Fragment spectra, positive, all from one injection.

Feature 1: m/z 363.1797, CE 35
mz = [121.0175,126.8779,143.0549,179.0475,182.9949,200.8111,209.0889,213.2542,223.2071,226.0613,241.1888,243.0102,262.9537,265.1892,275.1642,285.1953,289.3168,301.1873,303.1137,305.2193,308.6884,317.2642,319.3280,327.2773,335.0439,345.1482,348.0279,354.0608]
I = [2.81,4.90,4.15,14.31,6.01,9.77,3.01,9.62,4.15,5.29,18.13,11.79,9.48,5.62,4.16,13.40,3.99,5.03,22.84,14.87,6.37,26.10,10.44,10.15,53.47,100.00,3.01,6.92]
Ion formula probably C20H27O6+. This scan alone may not settle the call. Some main peaks are unassigned, so the spectrum may be mixed. Eluted at 41.8 min.

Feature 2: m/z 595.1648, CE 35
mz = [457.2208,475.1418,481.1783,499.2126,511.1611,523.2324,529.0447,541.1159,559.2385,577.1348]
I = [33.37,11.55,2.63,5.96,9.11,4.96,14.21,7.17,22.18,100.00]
Ion formula probably C27H31O15+. This scan alone may not settle the call. Some main peaks are unassigned, so the spectrum may be mixed. Eluted at 37.2 min.

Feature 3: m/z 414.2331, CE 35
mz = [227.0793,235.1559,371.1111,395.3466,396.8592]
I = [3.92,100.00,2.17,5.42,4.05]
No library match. Candidate ion formulas, none certain: C17H36NO10+ (44% of fragment height). Eluted at 39.5 min.

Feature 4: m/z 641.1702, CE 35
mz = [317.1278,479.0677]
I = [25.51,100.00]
Ion formula probably C28H33O17+. This scan alone may not settle the call. Eluted at 37.0 min.
Possible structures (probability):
- Petunidin 3,5-O-diglucoside, COc1cc(-c2[o+]c3cc(O)cc(OC4OC(CO)C(O)C(O)C4O)c3cc2OC2OC(CO)C(O)C(O)C2O)cc(O)c1O as [M]+: 0.07
- COc1cc(-c2oc3cc(O)cc(O)c3c(=O)c2OC2OC(CO)C(O)C(O)C2O)ccc1OC1OC(O)C(O)C(O)C1CO as [M+H]+: 0.04
- other: 0.89
Peaks:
- 479.0677 C17H19O16+

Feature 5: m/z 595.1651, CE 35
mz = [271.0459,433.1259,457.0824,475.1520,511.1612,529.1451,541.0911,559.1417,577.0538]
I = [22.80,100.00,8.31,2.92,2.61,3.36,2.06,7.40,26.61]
Ion formula probably C27H31O15+. This scan alone may not settle the call. Eluted at 39.0 min.

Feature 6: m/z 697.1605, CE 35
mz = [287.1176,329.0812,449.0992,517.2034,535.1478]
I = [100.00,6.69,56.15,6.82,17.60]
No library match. Candidate ion formulas, none certain: C24H34N4O18P+ (96% of fragment height). Eluted at 38.4 min.

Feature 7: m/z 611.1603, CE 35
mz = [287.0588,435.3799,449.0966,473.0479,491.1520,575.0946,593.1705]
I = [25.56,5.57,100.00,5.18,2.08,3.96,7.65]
Ion formula probably C27H31O16+. This scan alone may not settle the call. Eluted at 36.8 min.

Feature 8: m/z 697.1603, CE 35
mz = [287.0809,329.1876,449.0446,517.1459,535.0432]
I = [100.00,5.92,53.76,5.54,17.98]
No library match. Candidate ion formulas, none certain: C24H34N4O18P+ (96% of fragment height). Eluted at 38.0 min.

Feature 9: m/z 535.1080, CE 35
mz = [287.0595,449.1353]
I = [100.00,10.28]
Ion formula probably C24H23O14+. This scan alone may not settle the call. Eluted at 39.4 min.

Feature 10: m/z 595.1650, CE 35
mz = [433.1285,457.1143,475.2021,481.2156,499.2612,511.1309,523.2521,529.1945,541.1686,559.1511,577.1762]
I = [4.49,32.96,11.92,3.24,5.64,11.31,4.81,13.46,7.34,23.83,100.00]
Ion formula probably C27H31O15+. This scan alone may not settle the call. Some main peaks are unassigned, so the spectrum may be mixed. Eluted at 37.6 min.

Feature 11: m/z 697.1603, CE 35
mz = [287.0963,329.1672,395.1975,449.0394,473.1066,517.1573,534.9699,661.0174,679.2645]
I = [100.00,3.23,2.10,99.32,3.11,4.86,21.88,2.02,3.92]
Ion formula probably C30H33O19+. This scan alone may not settle the call. Eluted at 37.5 min.
Peaks:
- 287.0963 C9H19O10+
- 449.0394 C12H17O18+
- 517.1573 C22H29O14+

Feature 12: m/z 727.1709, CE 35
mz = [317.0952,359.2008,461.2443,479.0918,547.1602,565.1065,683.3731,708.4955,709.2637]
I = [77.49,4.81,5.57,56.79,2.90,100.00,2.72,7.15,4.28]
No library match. Candidate ion formulas, none certain: C25H36N4O19P+ (78% of fragment height). Eluted at 40.1 min.

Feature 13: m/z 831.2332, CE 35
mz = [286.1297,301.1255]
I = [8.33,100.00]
Ion formula probably C39H43O20+. This scan alone may not settle the call. Eluted at 38.1 min.

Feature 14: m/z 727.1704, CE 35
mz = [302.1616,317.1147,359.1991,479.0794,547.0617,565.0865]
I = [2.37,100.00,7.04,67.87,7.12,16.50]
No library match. Candidate ion formulas, none certain: C25H36N4O19P+ (94% of fragment height). Eluted at 38.7 min.

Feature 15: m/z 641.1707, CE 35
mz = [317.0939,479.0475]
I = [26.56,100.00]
Ion formula probably C28H33O17+. This scan alone may not settle the call. Eluted at 36.6 min.
Possible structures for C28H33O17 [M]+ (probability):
- Petunidin 3,5-O-diglucoside, COc1cc(-c2[o+]c3cc(O)cc(OC4OC(CO)C(O)C(O)C4O)c3cc2OC2OC(CO)C(O)C(O)C2O)cc(O)c1O: 0.18
- COc1cc(-c2[o+]c3cc(OC4OC(CO)C(O)C(O)C4O)cc(O)c3cc2OC2OC(CO)C(O)C(O)C2O)cc(O)c1O: 0.03
- other: 0.79
Peaks:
- 479.0475 C20H15O14+

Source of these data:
Listed for the study as a whole: Petroselinum crispum, blank sample
Acquired on: LTQ-FT (Thermo Fisher Scientific)
Sample metadata: cultivar: Paramount; organism: Petroselinum crispum; treatment: greenhouse grown, 15N labeled; tissue: shoot
Data set: LC-MS analysis of parsley
